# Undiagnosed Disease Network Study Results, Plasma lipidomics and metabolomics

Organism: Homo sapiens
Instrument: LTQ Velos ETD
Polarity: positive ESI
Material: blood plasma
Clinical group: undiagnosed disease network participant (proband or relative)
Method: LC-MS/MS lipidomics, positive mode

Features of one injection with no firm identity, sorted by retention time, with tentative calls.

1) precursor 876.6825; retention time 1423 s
183.9646	100	C2H3NO7P+
526.2625	24
542.2158	9
590.3409	9
601.3770	7
750.5020	5
795.6152	11	C46H86NO7P+•
796.5878	7
816.5179	9
817.4634	8
823.4932	5
844.7064	12
858.6785	7
859.5197	5
-> Probably PC O-44:6, C52H94NO7P, as [M+H]+. A better scan would help confirm this. Estimated probability 0.79.

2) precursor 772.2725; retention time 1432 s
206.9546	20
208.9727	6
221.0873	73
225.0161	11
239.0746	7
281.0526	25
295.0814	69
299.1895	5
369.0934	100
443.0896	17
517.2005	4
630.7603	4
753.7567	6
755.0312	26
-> Reads as siloxane background ion. A better scan would help confirm this. Estimated probability 0.93.

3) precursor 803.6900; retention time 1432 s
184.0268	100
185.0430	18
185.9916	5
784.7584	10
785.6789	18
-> Tentative composition C46H94N2O6P+. What was isolated is the M+2 isotope of that ion.

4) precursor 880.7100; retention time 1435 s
184.0398	100	C11H6NO2+
185.0276	16
186.0540	6	C11H8NO2+
593.5836	4
594.5186	3
657.7381	3
696.6606	3
697.5958	4
820.6456	12
821.5911	12
822.5959	6
861.7241	3
862.6951	7
-> [M+H]+ of PC O-44:4, C52H98NO7P. A better scan would help confirm this. Estimated probability 0.93.

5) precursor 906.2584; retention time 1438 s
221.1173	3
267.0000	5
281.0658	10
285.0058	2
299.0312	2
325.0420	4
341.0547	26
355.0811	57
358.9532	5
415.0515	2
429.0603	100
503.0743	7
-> Reads as siloxane background ion. A better scan would help confirm this. Estimated probability 0.93.

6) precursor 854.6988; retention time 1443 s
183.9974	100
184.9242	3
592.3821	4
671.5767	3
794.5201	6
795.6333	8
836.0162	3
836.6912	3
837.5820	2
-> Tentative composition C50H97NO7P+. Some main peaks are unassigned, so the spectrum may be mixed.

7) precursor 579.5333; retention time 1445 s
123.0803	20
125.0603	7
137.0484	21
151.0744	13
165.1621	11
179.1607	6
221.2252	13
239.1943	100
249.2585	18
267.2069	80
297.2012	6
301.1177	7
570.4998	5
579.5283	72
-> Fragments with one fitting formula: 125.0603 C7H9O2+, 123.0803 C8H11O+.

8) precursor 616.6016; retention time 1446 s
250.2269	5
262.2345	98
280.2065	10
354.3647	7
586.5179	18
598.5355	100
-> Ion formula C41H78NO2+; adduct and structure open. A better scan would help confirm this. Some main peaks are unassigned, so the spectrum may be mixed.

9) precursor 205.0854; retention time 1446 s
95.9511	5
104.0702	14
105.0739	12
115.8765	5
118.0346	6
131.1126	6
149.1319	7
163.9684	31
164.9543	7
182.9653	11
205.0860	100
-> Unassigned.

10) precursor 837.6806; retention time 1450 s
146.9818	11	C2H5NaO4P+
614.6229	2
632.6349	2
654.6157	100
655.6240	3
778.6082	47	C44H86NNaO6P+ loss of C3H9N
837.6824	4	precursor
-> Probably SM 42:1;O2, C47H95N2O6P, as [M+Na]+. Estimated probability 0.83.

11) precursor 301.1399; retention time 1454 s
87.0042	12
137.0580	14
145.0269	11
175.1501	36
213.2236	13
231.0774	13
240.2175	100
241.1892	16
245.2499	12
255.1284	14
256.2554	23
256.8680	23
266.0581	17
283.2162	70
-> Ion formula C16H22NaO4+; adduct and structure open. Another ion of the same compound would help confirm this. Some main peaks are unassigned, so the spectrum may be mixed.

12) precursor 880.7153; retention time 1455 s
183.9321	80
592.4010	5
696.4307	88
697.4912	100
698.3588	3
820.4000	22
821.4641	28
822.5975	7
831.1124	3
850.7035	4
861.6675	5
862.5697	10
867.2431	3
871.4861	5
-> Tentative composition C52H99NO7P+. A better scan would help confirm this. Some main peaks are unassigned, so the spectrum may be mixed.

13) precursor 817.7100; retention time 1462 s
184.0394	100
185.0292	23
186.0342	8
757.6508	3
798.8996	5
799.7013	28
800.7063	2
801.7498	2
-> Tentative composition C47H98N2O6P+. A better scan would help confirm this.

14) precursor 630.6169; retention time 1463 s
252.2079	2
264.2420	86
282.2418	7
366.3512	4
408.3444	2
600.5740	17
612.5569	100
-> Tentative composition C42H80NO2+. A better scan would help confirm this. Some main peaks are unassigned, so the spectrum may be mixed.

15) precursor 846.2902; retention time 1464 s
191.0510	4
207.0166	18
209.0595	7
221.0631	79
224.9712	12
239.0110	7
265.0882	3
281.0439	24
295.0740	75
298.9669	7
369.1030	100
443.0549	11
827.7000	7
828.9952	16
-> Reads as siloxane background ion. A better scan would help confirm this. Estimated probability 0.93.

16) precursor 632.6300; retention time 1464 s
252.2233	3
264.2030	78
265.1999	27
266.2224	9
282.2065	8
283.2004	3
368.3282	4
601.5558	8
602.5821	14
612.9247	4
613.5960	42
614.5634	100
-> Ion formula C42H82NO2+; adduct and structure open. A better scan would help confirm this. Some main peaks are unassigned, so the spectrum may be mixed.

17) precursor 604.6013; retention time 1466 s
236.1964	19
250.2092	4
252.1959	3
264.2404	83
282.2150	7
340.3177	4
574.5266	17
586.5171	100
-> Ion formula C40H78NO2+; adduct and structure open. A better scan would help confirm this. Some main peaks are unassigned, so the spectrum may be mixed.

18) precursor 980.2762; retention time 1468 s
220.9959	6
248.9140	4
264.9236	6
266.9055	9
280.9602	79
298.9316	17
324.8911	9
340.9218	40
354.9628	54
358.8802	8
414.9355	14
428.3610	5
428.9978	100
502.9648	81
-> Reads as siloxane background ion. A better scan would help confirm this. Estimated probability 0.93.

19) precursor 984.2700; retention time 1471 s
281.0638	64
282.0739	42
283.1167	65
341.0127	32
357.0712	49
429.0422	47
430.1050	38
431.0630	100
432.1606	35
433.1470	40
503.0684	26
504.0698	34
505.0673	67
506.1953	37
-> Reads as siloxane background ion. A better scan would help confirm this. Estimated probability 0.89.

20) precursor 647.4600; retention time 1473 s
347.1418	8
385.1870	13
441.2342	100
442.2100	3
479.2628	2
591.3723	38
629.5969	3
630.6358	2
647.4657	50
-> Tentative composition C42H64O3P+. A better scan would help confirm this. Some main peaks are unassigned, so the spectrum may be mixed.

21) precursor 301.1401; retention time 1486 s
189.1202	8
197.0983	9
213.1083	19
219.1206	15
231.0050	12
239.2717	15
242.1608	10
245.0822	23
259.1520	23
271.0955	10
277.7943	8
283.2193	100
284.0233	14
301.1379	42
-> Tentative composition C16H22NaO4+. Some main peaks are unassigned, so the spectrum may be mixed.

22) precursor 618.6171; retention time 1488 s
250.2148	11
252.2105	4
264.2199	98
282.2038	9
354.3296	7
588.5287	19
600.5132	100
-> Ion formula C41H80NO2+; adduct and structure open. A better scan would help confirm this. Some main peaks are unassigned, so the spectrum may be mixed.

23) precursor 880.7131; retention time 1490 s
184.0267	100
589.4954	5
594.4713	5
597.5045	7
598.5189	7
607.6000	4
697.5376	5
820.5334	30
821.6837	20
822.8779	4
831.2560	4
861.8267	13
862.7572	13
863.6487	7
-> Tentative composition C52H99NO7P+.

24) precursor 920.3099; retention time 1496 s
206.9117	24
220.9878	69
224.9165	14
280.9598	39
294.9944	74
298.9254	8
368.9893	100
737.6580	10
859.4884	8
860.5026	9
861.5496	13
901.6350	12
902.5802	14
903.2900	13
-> Reads as siloxane background ion. A better scan would help confirm this. Estimated probability 0.93.

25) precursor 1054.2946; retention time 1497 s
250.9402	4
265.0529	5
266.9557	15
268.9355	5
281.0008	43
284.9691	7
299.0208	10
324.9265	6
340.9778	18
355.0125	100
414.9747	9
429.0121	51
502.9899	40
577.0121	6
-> Reads as siloxane background ion. A better scan would help confirm this. Estimated probability 0.93.

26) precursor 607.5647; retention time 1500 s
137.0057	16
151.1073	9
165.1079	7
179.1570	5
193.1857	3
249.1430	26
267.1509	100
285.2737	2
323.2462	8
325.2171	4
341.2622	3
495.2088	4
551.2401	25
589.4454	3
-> Ion formula C39H75O4+; adduct and structure open. A better scan would help confirm this. Some main peaks are unassigned, so the spectrum may be mixed.

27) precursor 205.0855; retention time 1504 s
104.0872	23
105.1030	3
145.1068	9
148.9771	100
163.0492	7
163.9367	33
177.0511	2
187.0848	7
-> Tentative composition C12H13O3+. A better scan would help confirm this. Some main peaks are unassigned, so the spectrum may be mixed.

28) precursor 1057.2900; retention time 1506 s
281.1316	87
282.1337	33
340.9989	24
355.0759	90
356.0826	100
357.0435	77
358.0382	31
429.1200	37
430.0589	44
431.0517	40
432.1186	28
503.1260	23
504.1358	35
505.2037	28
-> Reads as siloxane background ion. A better scan would help confirm this. Estimated probability 0.93.

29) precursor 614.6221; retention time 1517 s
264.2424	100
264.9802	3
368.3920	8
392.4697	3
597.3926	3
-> Ion formula C42H80NO+; adduct and structure open. A better scan would help confirm this.
